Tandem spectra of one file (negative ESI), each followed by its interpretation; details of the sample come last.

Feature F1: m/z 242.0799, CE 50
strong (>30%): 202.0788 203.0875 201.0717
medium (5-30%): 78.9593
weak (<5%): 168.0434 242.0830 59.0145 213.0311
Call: Best ion formula, uncertain: C7H17NO6P-. This spectrum alone may not be enough to confirm it. Much of the strong signal is not assigned to this ion. tR 300 s.

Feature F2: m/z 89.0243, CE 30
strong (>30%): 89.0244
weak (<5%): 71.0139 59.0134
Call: [M-H]- of C3H6O3; a weak lead is Glyceraldehyde, O=CC(O)CO or something close to it. tR 304 s.
Peaks: m/z 59.0134 C2H3O2-; m/z 71.0139 C3H3O2-; m/z 89.0244 C3H5O3- (precursor)
Chance of each structure for C3H6O3 [M-H]-: Lactic acid, CC(O)C(=O)O: 0.30; Glyceraldehyde, O=CC(O)CO: 0.23; something else: 0.47

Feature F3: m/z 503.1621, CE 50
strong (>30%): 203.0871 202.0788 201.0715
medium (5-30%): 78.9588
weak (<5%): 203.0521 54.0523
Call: Ranked ion formulas (unconfirmed): C29H28O6P- (score 0.43, explains 89%). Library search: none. tR 305 s.

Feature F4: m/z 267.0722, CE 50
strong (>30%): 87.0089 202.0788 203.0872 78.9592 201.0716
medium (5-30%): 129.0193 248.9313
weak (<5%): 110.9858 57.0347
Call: Composition C9H15O9-; not identified further. This scan alone may not settle the call. Much of the strong signal is not assigned to this ion. tR 307 s.

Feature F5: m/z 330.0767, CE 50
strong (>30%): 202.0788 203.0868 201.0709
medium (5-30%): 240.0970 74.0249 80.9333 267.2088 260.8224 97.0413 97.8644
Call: Small ions: 74.0249 C2H4NO2-. Ranked ion formulas (unconfirmed): C20H12NO4- (score 0.77, explains 63%). If right, neutral C20H13NO4, [M-H]-. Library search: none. tR 309 s.

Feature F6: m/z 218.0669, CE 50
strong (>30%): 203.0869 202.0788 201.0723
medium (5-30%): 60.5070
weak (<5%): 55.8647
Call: Composition C8H12NO6-; not identified further. This scan alone may not settle the call. Much of the strong signal is not assigned to this ion. tR 309 s.

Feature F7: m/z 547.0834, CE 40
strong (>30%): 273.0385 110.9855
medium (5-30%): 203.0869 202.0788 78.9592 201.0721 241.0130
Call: Composition C14H29O18P2-; not identified further. This scan alone may not settle the call. tR 311 s.
Peaks: m/z 78.9592 O3P-; m/z 110.9855 CH4O4P-; m/z 241.0130 C6H10O8P-; m/z 273.0385 C7H14O9P-

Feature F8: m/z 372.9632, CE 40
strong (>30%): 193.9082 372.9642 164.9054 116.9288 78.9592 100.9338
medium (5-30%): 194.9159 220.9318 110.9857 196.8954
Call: Likely inorganic or metal-containing ion. tR 311 s.

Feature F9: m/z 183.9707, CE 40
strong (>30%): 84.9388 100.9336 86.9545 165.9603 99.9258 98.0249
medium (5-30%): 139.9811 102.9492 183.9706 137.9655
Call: Likely inorganic or metal-containing ion. tR 311 s.

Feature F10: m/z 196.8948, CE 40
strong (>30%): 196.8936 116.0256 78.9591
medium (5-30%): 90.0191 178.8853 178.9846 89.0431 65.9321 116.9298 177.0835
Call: Likely inorganic or metal-containing ion. tR 312 s.

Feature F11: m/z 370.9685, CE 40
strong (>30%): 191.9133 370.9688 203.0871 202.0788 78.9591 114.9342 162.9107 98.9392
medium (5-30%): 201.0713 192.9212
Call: Likely inorganic or metal-containing ion. tR 312 s.

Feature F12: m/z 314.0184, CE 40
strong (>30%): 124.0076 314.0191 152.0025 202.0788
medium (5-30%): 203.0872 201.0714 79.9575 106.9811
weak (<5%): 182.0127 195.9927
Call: Likely calcium adduct ion: CaC10H12NO8-. tR 312 s.

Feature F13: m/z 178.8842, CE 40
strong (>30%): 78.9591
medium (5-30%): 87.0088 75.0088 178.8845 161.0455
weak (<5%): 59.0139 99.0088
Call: Formula: undetermined. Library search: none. tR 313 s.

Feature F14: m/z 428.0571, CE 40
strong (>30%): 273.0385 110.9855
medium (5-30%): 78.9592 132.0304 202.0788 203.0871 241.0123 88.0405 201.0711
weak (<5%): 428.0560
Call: Small ions: 88.0405 C3H6NO2-. Ranked ion formulas (unconfirmed): C18H19ClNO7S- (score 0.10, explains 100%). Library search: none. tR 313 s.

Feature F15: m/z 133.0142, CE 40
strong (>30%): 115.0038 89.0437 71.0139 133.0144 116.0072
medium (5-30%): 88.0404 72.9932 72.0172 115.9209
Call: Composition C4H5O5-; not identified further. This scan alone may not settle the call. The spectrum may be mixed. tR 314 s.
Peaks: m/z 71.0139 C3H3O2-; m/z 72.9932 C2HO3-; m/z 115.0038 C4H3O4-; m/z 133.0144 C4H5O5- (precursor)

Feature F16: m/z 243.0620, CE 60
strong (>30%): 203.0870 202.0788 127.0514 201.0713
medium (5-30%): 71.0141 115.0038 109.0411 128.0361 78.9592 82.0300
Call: Best ion formula, uncertain: C9H11N2O6-. Another ion of the same compound would help confirm this. Much of the strong signal is not assigned to this ion. tR 314 s.

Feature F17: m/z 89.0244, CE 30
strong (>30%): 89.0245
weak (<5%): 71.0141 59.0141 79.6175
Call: [M-H]- of C3H6O3; a weak lead is Glyceraldehyde, O=CC(O)CO or something close to it. tR 320 s.
Peaks: m/z 59.0141 C2H3O2-; m/z 71.0141 C3H3O2-; m/z 89.0245 C3H5O3- (precursor)
Chance of each structure for C3H6O3 [M-H]-: Lactic acid, CC(O)C(=O)O: 0.30; Glyceraldehyde, O=CC(O)CO: 0.23; something else: 0.47

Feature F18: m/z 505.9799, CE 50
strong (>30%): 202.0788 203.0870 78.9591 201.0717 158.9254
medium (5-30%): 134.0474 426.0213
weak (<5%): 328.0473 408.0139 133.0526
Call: Composition C10H14N5O13P2S-; not identified further. tR 334 s.

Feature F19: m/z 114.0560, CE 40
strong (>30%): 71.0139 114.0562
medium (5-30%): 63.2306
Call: Composition C5H8NO2-; not identified further. This scan alone may not settle the call. tR 338 s.
Peaks: m/z 71.0139 C3H3O2-; m/z 114.0562 C5H8NO2- (precursor)

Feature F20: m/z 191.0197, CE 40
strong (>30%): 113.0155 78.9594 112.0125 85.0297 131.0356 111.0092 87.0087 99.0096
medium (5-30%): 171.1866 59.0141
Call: Ion C6H7O7-, likely [M-H]- of C6H8O7; structure open. tR 339 s.

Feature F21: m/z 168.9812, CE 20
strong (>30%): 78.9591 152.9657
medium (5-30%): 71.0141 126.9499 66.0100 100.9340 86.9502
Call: Likely inorganic or metal-containing ion. tR 340 s.

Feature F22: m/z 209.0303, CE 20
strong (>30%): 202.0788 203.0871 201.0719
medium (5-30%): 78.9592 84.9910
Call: Best ion formula, uncertain: C6H9O8-. Much of the strong signal is not assigned to this ion. tR 345 s.

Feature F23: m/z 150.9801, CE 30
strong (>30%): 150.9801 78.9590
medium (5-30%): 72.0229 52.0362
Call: Ion C3H4O5P-, likely [M-H]- of C3H5O5P; structure open. tR 350 s.
Peaks: m/z 78.9590 O3P-; m/z 150.9801 C3H4O5P- (precursor)

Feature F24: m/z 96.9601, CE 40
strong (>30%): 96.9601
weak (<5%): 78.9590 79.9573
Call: Composition HO4S-; not identified further. May be an in-source fragment. tR 360 s.

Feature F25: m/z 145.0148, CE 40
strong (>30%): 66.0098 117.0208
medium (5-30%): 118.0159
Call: Best ion formula, uncertain: C5H5O5-. tR 386 s.

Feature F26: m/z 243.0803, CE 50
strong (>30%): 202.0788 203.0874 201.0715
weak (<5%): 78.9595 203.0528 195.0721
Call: Best ion formula, uncertain: C18H11O-. tR 389 s.

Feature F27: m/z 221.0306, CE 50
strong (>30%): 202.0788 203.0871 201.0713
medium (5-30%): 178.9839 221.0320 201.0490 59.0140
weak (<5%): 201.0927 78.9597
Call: Best ion formula, uncertain: C7H9O8-. Another ion of the same compound would help confirm this. Much of the strong signal is not assigned to this ion. The spectrum may be mixed. tR 392 s.

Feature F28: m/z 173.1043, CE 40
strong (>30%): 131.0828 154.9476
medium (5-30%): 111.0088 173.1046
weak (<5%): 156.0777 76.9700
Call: [M-H]- of C6H14N4O2, probably Arginine, NC(N)=NCCCC(N)C(=O)O. Likely class: Carboxylic acids and derivatives. tR 393 s.
Peaks: m/z 131.0828 C5H11N2O2-; m/z 173.1046 C6H13N4O2- (precursor)
Chance of each structure for C6H14N4O2 [M-H]-: Arginine, NC(N)=NCCCC(N)C(=O)O: 0.85; something else: 0.15

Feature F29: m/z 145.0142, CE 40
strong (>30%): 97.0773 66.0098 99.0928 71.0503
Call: Best ion formula, uncertain: C5H5O5-. The spectrum may be mixed. tR 406 s.

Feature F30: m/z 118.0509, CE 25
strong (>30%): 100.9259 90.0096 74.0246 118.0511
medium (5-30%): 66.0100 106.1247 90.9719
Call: Composition C4H8NO3-; not identified further. The spectrum may be mixed. tR 413 s.

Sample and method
Mass spectrometer: Thermo Orbitrap Exploris 120
Run type: pooled QC
Sample: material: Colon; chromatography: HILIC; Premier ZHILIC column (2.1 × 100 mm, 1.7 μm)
Title: In Vivo Metabolic Flux Analysis of Glycolysis and the Pentose Phosphate Pathway Using U-¹³C-Glucose Stable Isotope Tracing
